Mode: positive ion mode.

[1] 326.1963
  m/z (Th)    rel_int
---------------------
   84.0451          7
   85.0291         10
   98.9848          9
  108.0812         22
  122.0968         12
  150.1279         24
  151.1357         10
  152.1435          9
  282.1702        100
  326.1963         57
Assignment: Best ion formula, uncertain: C17H28NO5+. The call may need more than this one scan. Energy setting: 27.5.
Annotated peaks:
- 84.0451 = C4H6NO+
- 85.0291 = C4H5O2+
- 108.0812 = C7H10N+
- 122.0968 = C8H12N+
- 150.1279 = C10H16N+ loss of C7H12O5
- 152.1435 = C10H18N+ loss of C7H10O5
- 282.1702 = C15H24NO4+ loss of C2H4O
- 326.1963 = C17H28NO5+ (precursor)

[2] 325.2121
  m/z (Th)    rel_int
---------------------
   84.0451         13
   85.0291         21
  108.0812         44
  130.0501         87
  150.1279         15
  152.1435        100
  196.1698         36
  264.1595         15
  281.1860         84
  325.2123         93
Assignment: Losses from the precursor: C5H7NO3 to 196.1698. Small ions: 152.1435 C10H18N+, 150.1279 C10H16N+, 130.0501 C5H8NO3+, 108.0812 C7H10N+. Energy setting: 27.5.

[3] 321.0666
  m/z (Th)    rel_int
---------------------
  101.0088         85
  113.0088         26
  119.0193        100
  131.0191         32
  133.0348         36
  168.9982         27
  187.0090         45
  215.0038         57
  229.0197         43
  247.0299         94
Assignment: No confident match or formula. Energy setting: 27.5.

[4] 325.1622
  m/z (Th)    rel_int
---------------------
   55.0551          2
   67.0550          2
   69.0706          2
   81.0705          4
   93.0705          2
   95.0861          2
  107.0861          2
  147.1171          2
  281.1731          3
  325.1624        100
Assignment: Best ion formula, uncertain: C15H26NaO6+. Energy setting: 27.5.
Annotated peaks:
- 55.0551 = C4H7+
- 67.0550 = C5H7+
- 69.0706 = C5H9+
- 81.0705 = C6H9+
- 93.0705 = C7H9+
- 95.0861 = C7H11+
- 107.0861 = C8H11+
- 147.1171 = C11H15+ loss of C4H11NaO6
- 281.1731 = C14H26NaO4+ loss of CO2
- 325.1624 = C15H26NaO6+ (precursor)

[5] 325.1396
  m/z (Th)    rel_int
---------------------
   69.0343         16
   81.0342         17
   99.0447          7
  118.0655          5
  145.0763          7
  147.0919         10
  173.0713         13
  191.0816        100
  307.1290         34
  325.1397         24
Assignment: [M+H]+ of C15H20N2O6, probably Quinoxalinedione + 2Methyl +, Cc1cc2[nH]c(=O)c(=O)n(CC(O)C(O)C(O)CO)c2cc1C. Likely class: Diazanaphthalenes. Energy setting: 27.5.
Candidates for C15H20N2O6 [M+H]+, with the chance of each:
- Quinoxalinedione + 2Methyl +, Cc1cc2[nH]c(=O)c(=O)n(CC(O)C(O)C(O)CO)c2cc1C (0.83)
- none of these (0.17)
Annotated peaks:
- 69.0343 = C4H5O+
- 81.0342 = C5H5O+
- 99.0447 = C5H7O2+
- 118.0655 = C8H8N+
- 145.0763 = C9H9N2+ loss of C6H12O6
- 147.0919 = C9H11N2+ loss of C6H10O6
- 173.0713 = C10H9N2O+ loss of C5H12O5
- 191.0816 = C10H11N2O2+ loss of C5H10O4
- 307.1290 = C15H19N2O5+ loss of H2O
- 325.1397 = C15H21N2O6+ (precursor)

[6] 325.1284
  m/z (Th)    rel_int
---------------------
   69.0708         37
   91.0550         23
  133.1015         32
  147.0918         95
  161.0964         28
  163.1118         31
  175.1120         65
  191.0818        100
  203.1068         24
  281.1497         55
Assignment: Best ion formula, uncertain: C16H21O7+. Energy setting: 27.5.
Annotated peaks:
- 69.0708 = C5H9+
- 91.0550 = C7H7+
- 133.1015 = C10H13+ loss of C6H8O7
- 161.0964 = C11H13O+ loss of C5H8O6
- 163.1118 = C11H15O+ loss of C5H6O6
- 175.1120 = C12H15O+ loss of C4H6O6
- 203.1068 = C13H15O2+ loss of C3H6O5

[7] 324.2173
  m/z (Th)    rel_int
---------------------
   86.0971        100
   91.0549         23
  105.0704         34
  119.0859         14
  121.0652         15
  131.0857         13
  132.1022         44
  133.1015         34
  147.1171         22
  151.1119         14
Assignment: Likely JA-L-Ile, CCC=CCC1C(=O)CCC1CC(=O)NC(C(=O)O)C(C)CC or a close isomer (C18H29NO4, [M+H]+). Likely class: Carboxylic acids and derivatives. Energy setting: 27.5.
Candidates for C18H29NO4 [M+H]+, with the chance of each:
- JA-L-Ile, CCC=CCC1C(=O)CCC1CC(=O)NC(C(=O)O)C(C)CC (0.90)
- CCC=CCC1C(=O)CCC1CC(=O)NC(CC(C)C)C(=O)O (0.03)
- none of these (0.07)
Annotated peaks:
- 86.0971 = C5H12N+
- 91.0549 = C7H7+
- 105.0704 = C8H9+
- 119.0859 = C9H11+
- 121.0652 = C8H9O+
- 131.0857 = C10H11+ loss of C8H19NO4
- 132.1022 = C6H14NO2+ loss of C12H16O2
- 133.1015 = C10H13+ loss of C8H17NO4
- 147.1171 = C11H15+ loss of C7H15NO4
- 151.1119 = C10H15O+ loss of C8H15NO3

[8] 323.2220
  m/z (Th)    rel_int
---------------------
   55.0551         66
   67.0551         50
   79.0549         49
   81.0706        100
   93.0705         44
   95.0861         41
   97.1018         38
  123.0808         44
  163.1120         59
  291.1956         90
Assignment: A weak lead: FA 18:4;O2 methyl ester, C19H30O4, [M+H]+. Energy setting: 27.5.
Annotated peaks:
- 55.0551 = C4H7+
- 67.0551 = C5H7+
- 79.0549 = C6H7+
- 81.0706 = C6H9+
- 93.0705 = C7H9+
- 95.0861 = C7H11+
- 97.1018 = C7H13+
- 123.0808 = C8H11O+
- 163.1120 = C11H15O+ loss of C8H16O3
- 291.1956 = C18H27O3+ loss of CH4O

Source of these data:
Organism listed for the study: Calliandra haematocephala
Instrument: Q Exactive
Study: Reference metabolome of Calliandra haematocephala, several tissues, redundant spectra removed
